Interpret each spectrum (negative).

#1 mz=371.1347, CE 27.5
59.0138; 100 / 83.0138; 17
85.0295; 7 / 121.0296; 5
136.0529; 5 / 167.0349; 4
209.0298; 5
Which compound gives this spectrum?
C17H23O9-; most likely C17H24O9 as [M-H]-. No structure assigned.
Fragment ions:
- 59.0138 C2H3O2-
- 83.0138 C4H3O2-
- 85.0295 C4H5O2-
- 121.0296 C7H5O2-
- 167.0349 C8H7O4-

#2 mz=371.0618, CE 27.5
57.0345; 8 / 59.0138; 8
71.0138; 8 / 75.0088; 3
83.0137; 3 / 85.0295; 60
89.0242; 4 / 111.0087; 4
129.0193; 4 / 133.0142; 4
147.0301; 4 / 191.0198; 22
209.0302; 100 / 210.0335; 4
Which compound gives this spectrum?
[M-H]- of C15H16O11; best candidate, uncertain: 2-O-caffeoylglucaric acid, O=C(C=Cc1ccc(O)c(O)c1)OC(C(=O)O)C(O)C(O)C(O)C(=O)O.
Fragment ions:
- 57.0345 C3H5O-
- 59.0138 C2H3O2-
- 71.0138 C3H3O2-
- 85.0295 C4H5O2-
- 89.0242 C3H5O3-
- 111.0087 C5H3O3-
- 129.0193 C5H5O4-
- 191.0198 C6H7O7-
- 209.0302 C6H9O8-
Candidates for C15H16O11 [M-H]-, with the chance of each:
- 0.66 2-O-caffeoylglucaric acid, O=C(C=Cc1ccc(O)c(O)c1)OC(C(=O)O)C(O)C(O)C(O)C(=O)O
- 0.07 O=C(C=Cc1ccc(O)c(O)c1)OC(=O)C(O)C(O)C(O)C(O)C(=O)O
- 0.27 something else

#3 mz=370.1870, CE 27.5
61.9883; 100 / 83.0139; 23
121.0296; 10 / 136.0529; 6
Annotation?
Tentative formulas, best first: C18H28NO7- (91% of fragment height). Assuming C18H28NO7-: peaks explained: 121.0296 C7H5O2-, 83.0139 C4H3O2-.

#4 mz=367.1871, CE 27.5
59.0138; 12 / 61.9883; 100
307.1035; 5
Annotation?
Tentative formulas, best first: C18H27N2O6- (74% of fragment height). Low-mass fragments fit 59.0138 C2H3O2-.

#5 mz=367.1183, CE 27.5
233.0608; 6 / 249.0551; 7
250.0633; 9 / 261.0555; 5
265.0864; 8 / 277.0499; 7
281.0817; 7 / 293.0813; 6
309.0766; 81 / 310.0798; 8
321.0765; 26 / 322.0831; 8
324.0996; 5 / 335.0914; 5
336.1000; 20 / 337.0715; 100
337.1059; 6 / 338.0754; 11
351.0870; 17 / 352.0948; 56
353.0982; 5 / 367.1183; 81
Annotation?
C21H19O6-; most likely C21H20O6 as [M-H]-. No structure assigned.

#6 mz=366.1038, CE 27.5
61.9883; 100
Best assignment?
Tentative formulas, best first: C13H20NO11- (84% of fragment height).

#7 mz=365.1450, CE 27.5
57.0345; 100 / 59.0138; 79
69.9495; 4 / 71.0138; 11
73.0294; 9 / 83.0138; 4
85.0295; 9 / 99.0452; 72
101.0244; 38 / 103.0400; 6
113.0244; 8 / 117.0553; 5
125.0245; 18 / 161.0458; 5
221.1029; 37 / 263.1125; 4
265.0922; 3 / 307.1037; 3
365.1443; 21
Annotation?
Tentatively CC(C)OC1OC(COC(=O)CC(C)(O)CC(=O)O)C(O)C(O)C1O or a related isomer (C15H26O10, [M-H]-).
Fragment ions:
- 57.0345 C3H5O-
- 59.0138 C2H3O2-
- 71.0138 C3H3O2-
- 73.0294 C3H5O2-
- 83.0138 C4H3O2-
- 85.0295 C4H5O2-
- 99.0452 C5H7O2-
- 101.0244 C4H5O3-
- 103.0400 C4H7O3-
- 113.0244 C5H5O3-
- 117.0553 C5H9O3-
- 125.0245 C6H5O3-
- 161.0458 C6H9O5-
- 221.1029 C9H17O6-
- 365.1443 C15H25O10- (precursor)
Candidates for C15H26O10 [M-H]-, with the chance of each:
- 0.26 CC(C)OC1OC(COC(=O)CC(C)(O)CC(=O)O)C(O)C(O)C1O
- 0.08 CC(C)OC1OC(CO)C(OC(=O)CC(C)(O)CC(=O)O)C(O)C1O
- 0.66 something else

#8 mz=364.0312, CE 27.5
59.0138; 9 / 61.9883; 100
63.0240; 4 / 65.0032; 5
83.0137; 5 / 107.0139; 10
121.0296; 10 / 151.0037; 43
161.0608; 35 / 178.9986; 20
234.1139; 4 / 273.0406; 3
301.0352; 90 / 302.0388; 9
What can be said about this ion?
Tentative formulas, best first: C15H10NO10- (86% of fragment height). Assuming C15H10NO10-: assigned ions: 121.0296 C7H5O2-, 83.0137 C4H3O2-, 65.0032 C4HO-, 59.0138 C2H3O2-.

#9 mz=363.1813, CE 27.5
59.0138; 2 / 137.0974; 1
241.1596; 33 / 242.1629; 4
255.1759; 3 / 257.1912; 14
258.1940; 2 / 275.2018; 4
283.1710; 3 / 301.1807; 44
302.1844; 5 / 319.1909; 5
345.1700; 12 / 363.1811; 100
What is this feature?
C20H27O6-; most likely C20H28O6 as [M-H]-. No structure assigned.

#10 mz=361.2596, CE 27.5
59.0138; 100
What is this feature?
C19H37O6-; most likely C19H38O6 as [M-H]-. No structure assigned.
Fragment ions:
- 59.0138 C2H3O2-

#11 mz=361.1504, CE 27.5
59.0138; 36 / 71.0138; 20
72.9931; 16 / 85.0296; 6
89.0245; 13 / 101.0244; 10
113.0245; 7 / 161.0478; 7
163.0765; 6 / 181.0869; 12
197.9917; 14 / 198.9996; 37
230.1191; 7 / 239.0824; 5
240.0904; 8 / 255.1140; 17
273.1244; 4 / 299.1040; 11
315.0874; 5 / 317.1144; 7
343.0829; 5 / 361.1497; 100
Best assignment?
C16H25O9-; most likely C16H26O9 as [M-H]-. No structure assigned.

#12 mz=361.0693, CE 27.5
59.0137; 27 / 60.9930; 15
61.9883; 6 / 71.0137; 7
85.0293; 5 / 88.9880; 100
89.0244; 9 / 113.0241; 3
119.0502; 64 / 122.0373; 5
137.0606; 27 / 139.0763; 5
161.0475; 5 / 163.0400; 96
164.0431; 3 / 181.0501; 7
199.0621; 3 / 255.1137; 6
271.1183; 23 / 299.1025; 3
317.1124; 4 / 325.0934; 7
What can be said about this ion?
Tentative composition C15H18ClO8-.
Fragment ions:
- 59.0137 C2H3O2-
- 60.9930 CHO3-
- 71.0137 C3H3O2-
- 85.0293 C4H5O2-
- 88.9880 C2HO4-
- 89.0244 C3H5O3-
- 119.0502 C8H7O-
- 137.0606 C8H9O2-
- 139.0763 C8H11O2-
- 163.0400 C9H7O3-
- 325.0934 C15H17O8- loss of HCl
Candidates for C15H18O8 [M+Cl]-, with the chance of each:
- 0.10 O=C(O)C=Cc1ccccc1OC1OC(CO)C(O)C(O)C1O
- 0.90 something else

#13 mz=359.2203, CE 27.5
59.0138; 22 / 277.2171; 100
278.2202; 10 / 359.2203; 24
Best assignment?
Tentative formulas, best first: C20H30F3O2- (78% of fragment height). Low-mass fragments fit 59.0138 C2H3O2-.

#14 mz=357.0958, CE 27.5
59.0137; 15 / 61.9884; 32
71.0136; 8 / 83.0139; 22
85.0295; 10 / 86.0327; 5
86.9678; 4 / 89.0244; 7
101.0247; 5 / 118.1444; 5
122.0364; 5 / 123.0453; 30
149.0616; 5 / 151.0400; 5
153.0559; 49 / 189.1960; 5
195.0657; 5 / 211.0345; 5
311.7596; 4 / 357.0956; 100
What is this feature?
Tentative formulas, best first: C15H13N6O5- (78% of fragment height). Low-mass fragments fit 153.0559 C8H9O3-, 123.0453 C7H7O2-, 122.0364 C5H4N3O-, 101.0247 C4H5O3-, 89.0244 C3H5O3-, 85.0295 C4H5O2-, 83.0139 C4H3O2-, 71.0136 C3H3O2-, 59.0137 C2H3O2-.

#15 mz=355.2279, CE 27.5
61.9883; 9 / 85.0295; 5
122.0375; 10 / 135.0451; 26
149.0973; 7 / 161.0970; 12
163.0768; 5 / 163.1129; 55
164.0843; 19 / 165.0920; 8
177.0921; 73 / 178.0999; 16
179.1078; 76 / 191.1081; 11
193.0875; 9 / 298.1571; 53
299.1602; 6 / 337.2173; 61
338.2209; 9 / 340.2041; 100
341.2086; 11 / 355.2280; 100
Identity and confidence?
C23H31O3-; most likely C23H32O3 as [M-H]-. No structure assigned.
Fragment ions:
- 85.0295 C4H5O2-
- 135.0451 C8H7O2-
- 149.0973 C10H13O-
- 161.0970 C11H13O-
- 163.0768 C10H11O2-
- 163.1129 C11H15O-
- 164.0843 C10H12O2-•
- 165.0920 C10H13O2-
- 177.0921 C11H13O2-
- 178.0999 C11H14O2-•
- 179.1078 C11H15O2-
- 191.1081 C12H15O2-
- 193.0875 C11H13O3-
- 337.2173 C23H29O2- loss of H2O
- 355.2280 C23H31O3- (precursor)

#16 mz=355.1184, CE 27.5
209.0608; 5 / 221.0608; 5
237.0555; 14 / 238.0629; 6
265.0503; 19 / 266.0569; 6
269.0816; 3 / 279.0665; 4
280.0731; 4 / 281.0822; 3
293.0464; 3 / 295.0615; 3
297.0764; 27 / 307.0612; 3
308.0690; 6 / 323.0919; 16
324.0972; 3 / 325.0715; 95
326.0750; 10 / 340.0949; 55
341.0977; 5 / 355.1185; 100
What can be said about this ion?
C20H19O6-; most likely C20H20O6 as [M-H]-. No structure assigned.

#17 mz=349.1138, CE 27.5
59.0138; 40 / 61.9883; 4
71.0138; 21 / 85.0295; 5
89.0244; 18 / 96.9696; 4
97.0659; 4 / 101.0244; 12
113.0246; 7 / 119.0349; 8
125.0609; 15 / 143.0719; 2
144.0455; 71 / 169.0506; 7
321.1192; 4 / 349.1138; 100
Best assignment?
C14H21O10-; most likely C14H22O10 as [M-H]-. No structure assigned.
Fragment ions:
- 59.0138 C2H3O2-
- 71.0138 C3H3O2-
- 85.0295 C4H5O2-
- 89.0244 C3H5O3-
- 97.0659 C6H9O-
- 101.0244 C4H5O3-
- 113.0246 C5H5O3-
- 119.0349 C4H7O4-
- 125.0609 C7H9O2-
- 169.0506 C8H9O4-
- 321.1192 C13H21O9- loss of CO
- 349.1138 C14H21O10- (precursor)
Candidates, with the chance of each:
- 0.18 O=C(O)C1(C(=O)O)CC(CCOC2OC(CO)C(O)C(O)C2O)C1 as [M-H]-
- 0.16 CC(=O)OCC1OC=CC(OC2OC(CO)C(O)C(O)C2O)C1O as [M-H]-
- 0.08 CC1=CC(=O)OC(C)C1OC1OC(CO)C(O)C(O)C1O as [M+HCOO]-
- 0.58 something else

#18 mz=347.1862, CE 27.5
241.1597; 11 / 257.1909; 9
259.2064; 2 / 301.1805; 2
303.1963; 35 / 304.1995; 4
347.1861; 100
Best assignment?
The ion is C20H27O5-.

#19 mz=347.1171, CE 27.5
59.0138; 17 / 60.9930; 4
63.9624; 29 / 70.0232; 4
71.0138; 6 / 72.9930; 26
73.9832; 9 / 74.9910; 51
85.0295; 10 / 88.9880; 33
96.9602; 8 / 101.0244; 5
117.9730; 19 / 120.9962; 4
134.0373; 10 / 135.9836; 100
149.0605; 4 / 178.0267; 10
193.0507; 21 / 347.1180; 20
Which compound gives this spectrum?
Tentative formulas, best first: C15H23O7S- (86% of fragment height). Assuming C15H23O7S-: fragment formulas: 193.0507 C10H9O4-, 101.0244 C4H5O3-, 96.9602 HO4S-, 88.9880 C2HO4-, 85.0295 C4H5O2-, 74.9910 C2H3OS-, 72.9930 C2HO3-, 71.0138 C3H3O2-, 59.0138 C2H3O2-.

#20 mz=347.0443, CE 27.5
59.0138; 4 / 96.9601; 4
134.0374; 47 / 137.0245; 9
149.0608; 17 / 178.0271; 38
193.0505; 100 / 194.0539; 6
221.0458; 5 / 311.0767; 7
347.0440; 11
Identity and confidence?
Tentative formulas, best first: C13H15O9S- (80% of fragment height); C16H12ClN2O5- (80% of fragment height). Top candidate: [M-H]- of C13H16O9S. Assuming C13H15O9S-: peaks explained: 221.0458 C11H9O5-, 193.0505 C10H9O4-, 149.0608 C9H9O2-, 137.0245 C7H5O3-.

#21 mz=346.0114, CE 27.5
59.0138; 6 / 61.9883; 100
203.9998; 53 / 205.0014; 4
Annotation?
Low-mass fragments fit 59.0138 C2H3O2-.

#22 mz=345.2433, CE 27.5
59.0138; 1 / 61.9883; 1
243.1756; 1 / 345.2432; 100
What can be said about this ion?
The ion is C22H33O3-.
Fragment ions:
- 59.0138 C2H3O2-
- 243.1756 C17H23O-
- 345.2432 C22H33O3- (precursor)

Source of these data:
Organism listed for the study: Melia azedarach
Acquired on: Q Exactive
Study: Reference metabolome of Melia azedarach, several tissues, redundant spectra removed
